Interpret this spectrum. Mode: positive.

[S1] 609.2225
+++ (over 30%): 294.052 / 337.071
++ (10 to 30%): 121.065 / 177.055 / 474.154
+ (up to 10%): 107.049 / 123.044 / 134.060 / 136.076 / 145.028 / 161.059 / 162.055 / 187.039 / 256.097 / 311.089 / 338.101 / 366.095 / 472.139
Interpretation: Likely formula C35H32N2O8 ([M+H]+, ion C35H33N2O8+). It comes off at 236 s.
Annotated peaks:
107.049: C7H7O+
121.065: C8H9O+
123.044: C7H7O2+
134.060: C8H8NO+
136.076: C8H10NO+
145.028: C9H5O2+
162.055: C9H8NO2+
177.055: C10H9O3+
187.039: C11H7O3+
256.097: C15H14NO3+
294.052: C17H10O5+•
337.071: C19H13O6+
472.139: C27H22NO7+
474.154: C27H24NO7+
Candidates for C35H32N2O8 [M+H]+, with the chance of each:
COc1cc(C=CC(=O)NCCc2ccc(O)cc2)ccc1OC(=Cc1ccc(O)c(O)c1)C(=O)NC=Cc1ccc(O)cc1 (in silico): 0.08
COc1cc(C=C(Oc2ccc(C=CC(=O)NC=Cc3ccc(O)cc3)cc2O)C(=O)NCCc2ccc(O)cc2)ccc1O (in silico): 0.05
COc1cc(C2Oc3ccc(C=CC(=O)NC=Cc4ccc(O)cc4)cc3OC2C(=O)NCCc2ccc(O)cc2)ccc1O (in silico): 0.03
not listed: 0.84

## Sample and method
Source given for the study: environmental samples
Instrument: Q Exactive
Method: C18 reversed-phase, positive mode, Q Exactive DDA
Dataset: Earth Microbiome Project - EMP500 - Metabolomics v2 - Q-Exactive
